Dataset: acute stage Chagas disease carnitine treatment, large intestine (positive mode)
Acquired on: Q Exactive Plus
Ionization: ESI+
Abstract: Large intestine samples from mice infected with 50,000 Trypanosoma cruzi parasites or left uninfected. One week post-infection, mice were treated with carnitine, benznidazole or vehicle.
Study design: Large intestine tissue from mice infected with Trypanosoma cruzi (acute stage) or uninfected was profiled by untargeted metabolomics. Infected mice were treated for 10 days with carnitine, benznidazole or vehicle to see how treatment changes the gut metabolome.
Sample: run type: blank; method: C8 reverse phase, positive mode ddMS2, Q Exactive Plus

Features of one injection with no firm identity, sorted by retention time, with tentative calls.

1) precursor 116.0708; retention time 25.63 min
MINOR (4-15%): 74.9380 | MAJOR (15-50%): 74.0969 / 116.0707 [C5H10NO2+ precursor] | DOMINANT (>50%): 70.0657 [C4H8N+ (CH2O2 lost)]
Assignment: Likely Proline, O=C(O)C1CCCN1 or a close isomer (C5H9NO2, [M+H]+).
Candidates for C5H9NO2 [M+H]+, with the chance of each: Proline, O=C(O)C1CCCN1, p=40%; 2-(prop-1-enylamino)acetic acid, CC=CNCC(=O)O, p=3%; none of these, p=57%

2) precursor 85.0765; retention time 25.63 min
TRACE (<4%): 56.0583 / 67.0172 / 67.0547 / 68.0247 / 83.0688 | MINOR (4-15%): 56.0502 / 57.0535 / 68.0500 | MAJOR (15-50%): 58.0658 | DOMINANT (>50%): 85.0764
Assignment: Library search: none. No confident formula. Mass differences fit NH3 to 68.0500, HCN to 58.0658.

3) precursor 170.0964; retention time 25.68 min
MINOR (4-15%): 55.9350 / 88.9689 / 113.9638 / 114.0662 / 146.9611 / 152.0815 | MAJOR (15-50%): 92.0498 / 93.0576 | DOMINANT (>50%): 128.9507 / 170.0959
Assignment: Composition C12H12N+; not identified further.

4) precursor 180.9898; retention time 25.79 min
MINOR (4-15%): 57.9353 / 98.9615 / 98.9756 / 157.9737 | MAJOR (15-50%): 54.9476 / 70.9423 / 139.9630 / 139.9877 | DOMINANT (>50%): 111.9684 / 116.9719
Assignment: Likely inorganic or metal-containing ion.

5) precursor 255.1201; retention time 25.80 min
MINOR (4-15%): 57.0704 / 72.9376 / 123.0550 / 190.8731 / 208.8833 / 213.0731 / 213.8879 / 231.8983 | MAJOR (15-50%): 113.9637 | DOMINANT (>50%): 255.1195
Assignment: Ion formula probably C11H20NaO5+. This spectrum alone may not be enough to confirm it.

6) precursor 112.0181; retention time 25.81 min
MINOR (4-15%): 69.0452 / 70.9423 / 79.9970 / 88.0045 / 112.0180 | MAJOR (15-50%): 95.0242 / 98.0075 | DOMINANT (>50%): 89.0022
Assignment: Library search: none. No confident formula.

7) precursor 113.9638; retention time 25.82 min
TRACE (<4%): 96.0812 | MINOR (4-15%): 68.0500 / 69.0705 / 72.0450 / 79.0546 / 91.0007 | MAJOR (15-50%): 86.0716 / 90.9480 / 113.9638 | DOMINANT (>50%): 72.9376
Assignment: Reads as iron adduct ion (FeC2H4NO+).

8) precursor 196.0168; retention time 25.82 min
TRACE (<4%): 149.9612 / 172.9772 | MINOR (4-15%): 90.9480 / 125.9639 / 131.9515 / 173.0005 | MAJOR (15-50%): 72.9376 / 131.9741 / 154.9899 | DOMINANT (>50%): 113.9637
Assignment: Likely inorganic or metal-containing ion.

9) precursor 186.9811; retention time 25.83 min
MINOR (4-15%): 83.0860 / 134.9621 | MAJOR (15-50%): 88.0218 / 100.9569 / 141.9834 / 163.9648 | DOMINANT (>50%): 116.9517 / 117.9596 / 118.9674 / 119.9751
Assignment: Likely inorganic or metal-containing ion.

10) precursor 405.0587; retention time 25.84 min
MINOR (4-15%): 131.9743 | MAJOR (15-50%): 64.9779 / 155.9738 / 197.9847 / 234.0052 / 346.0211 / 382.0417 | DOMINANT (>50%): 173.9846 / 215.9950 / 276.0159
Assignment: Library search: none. No confident formula. Mass differences fit C5H7NO3 to 276.0159.

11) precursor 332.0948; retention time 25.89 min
TRACE (<4%): 69.9797 / 176.0316 | MINOR (4-15%): 143.0312 [C4H8NaO4+ (C7H11NO5 lost)] / 211.0571 [C8H12NaO5+ (C3H7NO4 lost)] / 226.0686 [C8H13NNaO5+ (C3H6O4 lost)] / 252.0826 / 272.0732 [C9H15NNaO7+ (C2H4O2 lost)] / 296.0736 | DOMINANT (>50%): 314.0838 [C11H17NNaO8+ (H2O lost)] / 332.0944 [C11H19NNaO9+ precursor]
Assignment: [M+Na]+ of C11H19NO9; a weak lead is CC(=O)NC1CC(O)(C(=O)O)OC(C(O)C(O)CO)C1O or something close to it.
Candidates for C11H19NO9 [M+Na]+, with the chance of each: N-acetylneuraminate, CC(=O)NC1C(O)CC(O)(C(=O)O)OC1C(O)C(O)CO, p=30%; CC(=O)NC1CC(O)(C(=O)O)OC(C(O)C(O)CO)C1O, p=3%; none of these, p=67%

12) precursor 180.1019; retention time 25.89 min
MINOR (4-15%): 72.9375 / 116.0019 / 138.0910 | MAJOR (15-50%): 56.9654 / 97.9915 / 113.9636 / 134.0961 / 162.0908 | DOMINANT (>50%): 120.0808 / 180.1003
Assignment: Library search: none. No confident formula. Mass differences fit H2O to 162.0908, C2H2O to 138.0910, CH2O2 to 134.0961, C2H4O2 to 120.0808. Small ions: 138.0910 C8H12NO+, 134.0961 C9H12N+, 120.0808 C8H10N+.

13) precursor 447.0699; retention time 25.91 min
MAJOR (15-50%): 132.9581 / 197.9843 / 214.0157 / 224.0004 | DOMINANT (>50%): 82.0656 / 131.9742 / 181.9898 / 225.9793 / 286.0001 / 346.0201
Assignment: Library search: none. No confident formula. Small ions: 82.0656 C5H8N+.

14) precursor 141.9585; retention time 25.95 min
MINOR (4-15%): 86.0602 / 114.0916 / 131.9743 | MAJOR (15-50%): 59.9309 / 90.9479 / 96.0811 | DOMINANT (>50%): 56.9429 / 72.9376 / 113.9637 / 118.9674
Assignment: Likely inorganic or metal-containing ion.

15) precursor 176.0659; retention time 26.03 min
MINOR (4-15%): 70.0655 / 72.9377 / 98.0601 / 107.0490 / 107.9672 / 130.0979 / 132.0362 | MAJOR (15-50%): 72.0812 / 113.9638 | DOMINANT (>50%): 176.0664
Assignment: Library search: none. No confident formula. Small ions: 98.0601 C5H8NO+.

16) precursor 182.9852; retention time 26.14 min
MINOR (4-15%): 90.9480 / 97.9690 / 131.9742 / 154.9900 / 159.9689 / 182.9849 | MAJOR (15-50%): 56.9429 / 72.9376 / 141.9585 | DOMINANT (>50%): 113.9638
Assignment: Likely inorganic or metal-containing ion.

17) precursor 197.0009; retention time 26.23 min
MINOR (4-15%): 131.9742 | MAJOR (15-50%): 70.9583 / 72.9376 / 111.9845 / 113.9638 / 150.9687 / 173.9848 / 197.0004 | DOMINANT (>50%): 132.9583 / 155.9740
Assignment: Likely inorganic or metal-containing ion.

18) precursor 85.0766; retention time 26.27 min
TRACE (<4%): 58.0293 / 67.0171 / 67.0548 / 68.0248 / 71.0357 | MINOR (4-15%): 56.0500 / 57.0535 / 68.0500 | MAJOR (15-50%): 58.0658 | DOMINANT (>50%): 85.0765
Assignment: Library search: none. No confident formula. Mass differences fit NH3 to 68.0500, HCN to 58.0658.

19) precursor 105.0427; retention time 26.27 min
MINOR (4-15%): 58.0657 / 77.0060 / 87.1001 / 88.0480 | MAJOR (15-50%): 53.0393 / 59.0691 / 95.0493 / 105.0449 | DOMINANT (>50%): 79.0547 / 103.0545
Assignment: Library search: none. No confident formula.

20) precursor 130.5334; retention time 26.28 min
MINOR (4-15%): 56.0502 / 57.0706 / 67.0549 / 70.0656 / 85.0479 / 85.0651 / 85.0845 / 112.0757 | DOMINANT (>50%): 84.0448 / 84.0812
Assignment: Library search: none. No confident formula.

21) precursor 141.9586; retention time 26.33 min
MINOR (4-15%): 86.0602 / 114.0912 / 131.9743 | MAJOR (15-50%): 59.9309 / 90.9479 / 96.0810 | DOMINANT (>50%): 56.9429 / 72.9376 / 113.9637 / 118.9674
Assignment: Likely inorganic or metal-containing ion.

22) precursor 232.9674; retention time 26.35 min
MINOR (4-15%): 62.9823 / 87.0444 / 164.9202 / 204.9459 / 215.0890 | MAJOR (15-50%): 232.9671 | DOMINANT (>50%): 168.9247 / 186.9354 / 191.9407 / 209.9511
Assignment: Likely inorganic or metal-containing ion.

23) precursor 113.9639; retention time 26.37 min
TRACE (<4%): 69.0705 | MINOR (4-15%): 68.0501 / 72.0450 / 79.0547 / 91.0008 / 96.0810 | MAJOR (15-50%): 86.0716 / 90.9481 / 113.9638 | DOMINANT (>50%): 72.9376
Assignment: Reads as iron adduct ion (FeC2H4NO+).

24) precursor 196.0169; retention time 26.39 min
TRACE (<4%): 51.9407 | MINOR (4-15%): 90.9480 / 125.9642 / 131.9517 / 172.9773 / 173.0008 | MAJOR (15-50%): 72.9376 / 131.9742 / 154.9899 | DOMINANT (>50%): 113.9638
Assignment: Likely inorganic or metal-containing ion.

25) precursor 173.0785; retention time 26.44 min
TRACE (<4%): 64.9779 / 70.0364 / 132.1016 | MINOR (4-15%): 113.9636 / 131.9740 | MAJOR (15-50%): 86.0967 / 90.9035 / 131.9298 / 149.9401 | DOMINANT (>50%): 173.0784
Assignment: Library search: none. No confident formula.

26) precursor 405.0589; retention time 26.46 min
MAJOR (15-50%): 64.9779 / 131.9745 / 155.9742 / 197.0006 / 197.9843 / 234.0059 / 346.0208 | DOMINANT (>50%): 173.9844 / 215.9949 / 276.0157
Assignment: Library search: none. No confident formula. Mass differences fit C5H7NO3 to 276.0157.

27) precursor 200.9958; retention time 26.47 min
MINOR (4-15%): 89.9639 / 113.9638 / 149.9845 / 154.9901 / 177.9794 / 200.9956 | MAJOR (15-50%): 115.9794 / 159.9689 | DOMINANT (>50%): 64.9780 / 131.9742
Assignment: Likely inorganic or metal-containing ion.

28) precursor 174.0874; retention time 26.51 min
MAJOR (15-50%): 86.0603 [C4H8NO+ (C2H4N2O2 lost)] / 113.9639 / 128.0819 [C5H10N3O+ (CH2O2 lost)] / 130.0389 / 156.1383 | DOMINANT (>50%): 58.0658 [C3H8N+ (C3H4N2O3 lost)] / 70.0656 [C4H8N+ (C2H4N2O3 lost)] / 72.0813 [C4H10N+ (C2H2N2O3 lost)] / 114.0549 [C5H8NO2+ (CH4N2O lost)] / 174.0875 [C6H12N3O3+ precursor]
Assignment: Ion formula probably C6H12N3O3+. This spectrum alone may not be enough to confirm it.
Candidates for C6H11N3O3 [M+H]+, with the chance of each: 2-oxoarginine, N=C(N)NCCCC(=O)C(=O)O, p=38%; none of these, p=62%

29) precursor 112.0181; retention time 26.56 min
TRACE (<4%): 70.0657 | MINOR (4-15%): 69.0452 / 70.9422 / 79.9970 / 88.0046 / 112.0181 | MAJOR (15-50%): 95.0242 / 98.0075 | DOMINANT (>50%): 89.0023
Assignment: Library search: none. No confident formula.

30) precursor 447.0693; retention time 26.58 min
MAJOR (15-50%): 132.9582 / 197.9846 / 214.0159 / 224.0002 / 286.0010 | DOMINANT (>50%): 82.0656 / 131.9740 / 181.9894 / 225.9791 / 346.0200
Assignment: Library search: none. No confident formula. Small ions: 82.0656 C5H8N+.
